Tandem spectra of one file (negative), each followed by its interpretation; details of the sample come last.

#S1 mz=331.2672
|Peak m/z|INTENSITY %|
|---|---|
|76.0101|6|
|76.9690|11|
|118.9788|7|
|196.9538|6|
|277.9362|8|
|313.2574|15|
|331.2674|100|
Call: Ion formula C19H37O4-; adduct and structure open. The selected precursor is its M+2 isotope peak. tR 3.5 min. Collision energy 40.

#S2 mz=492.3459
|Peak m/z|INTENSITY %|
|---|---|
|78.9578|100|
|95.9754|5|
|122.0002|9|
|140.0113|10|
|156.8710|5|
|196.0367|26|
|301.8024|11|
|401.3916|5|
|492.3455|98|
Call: Ion formula C25H51NO6P-; adduct and structure open. This scan alone may not settle the call. tR 3.5 min. Collision energy 40.

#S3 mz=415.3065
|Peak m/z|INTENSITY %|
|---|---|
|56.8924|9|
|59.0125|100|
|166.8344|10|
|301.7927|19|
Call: Best ion formula, uncertain: C23H43O6-. This scan alone may not settle the call. tR 3.5 min. Collision energy 40.

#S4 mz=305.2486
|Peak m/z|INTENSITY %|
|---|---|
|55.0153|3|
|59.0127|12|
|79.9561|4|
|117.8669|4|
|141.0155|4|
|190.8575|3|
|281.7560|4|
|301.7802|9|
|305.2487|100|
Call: Best ion formula, uncertain: C20H33O2-. tR 3.5 min. Collision energy 40.

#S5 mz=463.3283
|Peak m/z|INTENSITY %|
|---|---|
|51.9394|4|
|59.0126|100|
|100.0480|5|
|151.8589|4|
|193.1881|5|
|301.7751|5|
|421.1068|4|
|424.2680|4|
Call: Best ion formula, uncertain: C24H47O8-. This scan alone may not settle the call. tR 3.5 min. Collision energy 40.

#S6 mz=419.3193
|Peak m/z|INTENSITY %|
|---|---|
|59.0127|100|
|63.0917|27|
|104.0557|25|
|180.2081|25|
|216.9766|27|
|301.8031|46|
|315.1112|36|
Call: Best ion formula, uncertain: C23H45O6-. The selected precursor is its M+2 isotope peak. tR 3.6 min. Collision energy 40.

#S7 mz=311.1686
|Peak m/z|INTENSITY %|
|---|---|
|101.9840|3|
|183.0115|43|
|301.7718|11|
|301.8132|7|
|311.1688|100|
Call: Best ion formula, uncertain: C17H27O3S-. The spectrum may be mixed. tR 3.6 min. Collision energy 40.
Possible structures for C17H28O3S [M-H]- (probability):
25% C11-LAS, CCCCCCC(CCCC)c1ccc(S(=O)(=O)O)cc1
5% 4-undecan-3-ylbenzenesulfonic acid, CCCCCCCCC(CC)c1ccc(S(=O)(=O)O)cc1
70% not listed
Peaks:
m/z 183.0115 C8H7O3S-
m/z 311.1688 C17H27O3S- precursor

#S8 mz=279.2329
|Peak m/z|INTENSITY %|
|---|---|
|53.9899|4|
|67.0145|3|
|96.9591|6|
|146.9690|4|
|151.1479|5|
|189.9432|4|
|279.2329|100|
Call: Best ion formula, uncertain: C18H31O2-. This scan alone may not settle the call. tR 3.6 min. Collision energy 40.

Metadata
Organism: Homo sapiens; Rickettsia parkeri
Instrument: Thermo Q Exactive HF hybrid Orbitrap
Study design: Human A549 lung cells were infected with the obligate intracellular bacterium Rickettsia parkeri or mock-infected, and analysed by metabolomics and lipidomics after 4 days. The aim was to find host metabolic pathways depleted in infected cells that match pathways predicted to be lost in Rickettsiaceae.
Sample: material: A549 cells; time: 4 days; strain: A549; treatment: Rickettsia parkeri infection
Data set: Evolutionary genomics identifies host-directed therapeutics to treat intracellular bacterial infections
